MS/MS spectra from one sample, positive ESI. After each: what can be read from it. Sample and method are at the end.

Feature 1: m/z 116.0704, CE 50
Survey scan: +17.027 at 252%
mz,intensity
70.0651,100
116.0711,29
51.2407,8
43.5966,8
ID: Likely formula C5H9NO2 ([M+H]+, ion C5H10NO2+). Likely class: Carboxylic acids and derivatives. This scan alone may not settle the call. Estimated probability 0.80. Eluted at 311 s.
Peak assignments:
  70.0651: C4H8N+
  116.0711: C5H10NO2+ precursor
Ranked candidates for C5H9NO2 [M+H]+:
  Proline, O=C(O)C1CCCN1 (0.33)
  none of these (0.67)

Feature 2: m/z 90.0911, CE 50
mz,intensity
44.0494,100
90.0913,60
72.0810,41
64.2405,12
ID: Likely formula C4H11NO ([M+H]+, ion C4H12NO+). Likely class: Organonitrogen compounds. Estimated probability 0.99. The spectrum may be mixed. Eluted at 313 s.
Peak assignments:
  44.0494: C2H6N+
  72.0810: C4H10N+
  90.0913: C4H12NO+ precursor
Ranked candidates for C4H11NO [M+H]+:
  2-(ethylamino)ethanol, CCNCCO (0.27)
  Dimethylethanolamine, CN(C)CCO (0.25)
  3-(methylamino)propan-1-ol, CNCCCO (0.05)
  none of these (0.43)

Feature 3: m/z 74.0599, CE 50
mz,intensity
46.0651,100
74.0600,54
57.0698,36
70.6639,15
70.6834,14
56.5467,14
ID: Likely formula C3H7NO ([M+H]+, ion C3H8NO+). Estimated probability 0.97. The spectrum may be mixed. Eluted at 314 s.
Peak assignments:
  46.0651: C2H8N+
  74.0600: C3H8NO+ precursor
Ranked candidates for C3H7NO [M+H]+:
  Dimethylformamide, CN(C)C=O (0.49)
  N-Methylacetamide, CNC(C)=O (0.11)
  none of these (0.40)

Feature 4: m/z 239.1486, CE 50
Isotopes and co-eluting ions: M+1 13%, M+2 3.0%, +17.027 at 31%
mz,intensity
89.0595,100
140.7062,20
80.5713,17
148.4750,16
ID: Likely formula C10H22O6 ([M+H]+, ion C10H23O6+). This scan alone may not settle the call. Estimated probability 0.78. Eluted at 313 s.
Peak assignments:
  89.0595: C4H9O2+
Ranked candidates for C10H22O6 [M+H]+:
  pentaethylene glycol, OCCOCCOCCOCCOCCO (0.46)
  none of these (0.54)

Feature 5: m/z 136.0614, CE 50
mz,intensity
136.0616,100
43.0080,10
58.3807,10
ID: Ion formula C5H6N5+; adduct and structure open. This scan alone may not settle the call. Eluted at 312 s.

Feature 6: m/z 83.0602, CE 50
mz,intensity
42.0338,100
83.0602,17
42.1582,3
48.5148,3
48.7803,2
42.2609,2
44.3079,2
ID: Ion formula C4H7N2+; adduct and structure open. This scan alone may not settle the call. Estimated probability 0.98. Eluted at 311 s.
Peak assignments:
  42.0338: C2H4N+
  83.0602: C4H7N2+ precursor

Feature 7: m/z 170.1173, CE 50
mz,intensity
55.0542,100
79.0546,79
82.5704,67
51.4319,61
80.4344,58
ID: Ion formula C9H16NO2+; adduct and structure open. Eluted at 311 s.

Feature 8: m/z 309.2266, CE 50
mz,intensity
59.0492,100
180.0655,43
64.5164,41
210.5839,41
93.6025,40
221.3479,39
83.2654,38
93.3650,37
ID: Best ion formula, uncertain: C15H33O6+. This scan alone may not settle the call. Some main peaks are unassigned, so the spectrum may be mixed. Eluted at 313 s.

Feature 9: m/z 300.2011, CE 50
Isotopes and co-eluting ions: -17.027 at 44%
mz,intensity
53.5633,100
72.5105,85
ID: Ion formula C12H30NO7+; adduct and structure open. This scan alone may not settle the call. Some main peaks are unassigned, so the spectrum may be mixed. Eluted at 314 s.

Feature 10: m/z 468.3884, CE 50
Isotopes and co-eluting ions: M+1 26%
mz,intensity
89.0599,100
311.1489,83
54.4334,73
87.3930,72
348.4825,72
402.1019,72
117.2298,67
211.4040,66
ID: Best ion formula, uncertain: C24H54NO7+. This scan alone may not settle the call. Some main peaks are unassigned, so the spectrum may be mixed. Eluted at 313 s.

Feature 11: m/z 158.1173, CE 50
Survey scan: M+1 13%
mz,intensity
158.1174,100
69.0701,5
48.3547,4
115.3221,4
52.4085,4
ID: Ion formula C8H16NO2+; adduct and structure open. This scan alone may not settle the call. Eluted at 310 s.

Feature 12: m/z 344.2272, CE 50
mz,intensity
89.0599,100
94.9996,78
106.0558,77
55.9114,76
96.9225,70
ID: Best ion formula, uncertain: C14H34NO8+. Some main peaks are unassigned, so the spectrum may be mixed. Eluted at 312 s.

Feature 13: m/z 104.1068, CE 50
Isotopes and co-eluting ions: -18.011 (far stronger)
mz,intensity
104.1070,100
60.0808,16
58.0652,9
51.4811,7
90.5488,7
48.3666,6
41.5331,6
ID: [M]+ of C5H14NO: Choline, C[N+](C)(C)CCO. Eluted at 311 s.

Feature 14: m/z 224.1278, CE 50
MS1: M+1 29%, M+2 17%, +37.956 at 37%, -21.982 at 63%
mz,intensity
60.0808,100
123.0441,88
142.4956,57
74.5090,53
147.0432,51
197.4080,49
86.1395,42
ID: Best ion formula, uncertain: C12H18NO3+. Estimated probability 0.83. Eluted at 312 s.
Peak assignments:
  60.0808: C3H10N+
  123.0441: C7H7O2+
  147.0432: C9H7O2+

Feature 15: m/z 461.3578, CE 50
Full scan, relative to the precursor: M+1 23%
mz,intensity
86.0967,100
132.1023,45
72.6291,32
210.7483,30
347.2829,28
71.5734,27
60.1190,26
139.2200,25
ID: Best ion formula, uncertain: C24H49N2O6+. Eluted at 310 s.

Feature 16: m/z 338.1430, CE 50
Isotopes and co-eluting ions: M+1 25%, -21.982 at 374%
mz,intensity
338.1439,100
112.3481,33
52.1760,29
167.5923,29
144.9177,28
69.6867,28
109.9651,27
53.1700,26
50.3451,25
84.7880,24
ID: Ion formula C12H21N5NaO5+; adduct and structure open. Another ion of the same compound would help confirm this. Some main peaks are unassigned, so the spectrum may be mixed. Eluted at 312 s.

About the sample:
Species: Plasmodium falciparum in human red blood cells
Mass spectrometer: Thermo Orbitrap Exploris 240
This injection: health: infected; time: 8 h; material: red blood cells; strain: PfD7-GFP; treatment: vehicle (DMSO); chromatography: HILIC; Atlantis Premier BEH Z-HILIC (100 x 2.1mm, 1.7um)
Title: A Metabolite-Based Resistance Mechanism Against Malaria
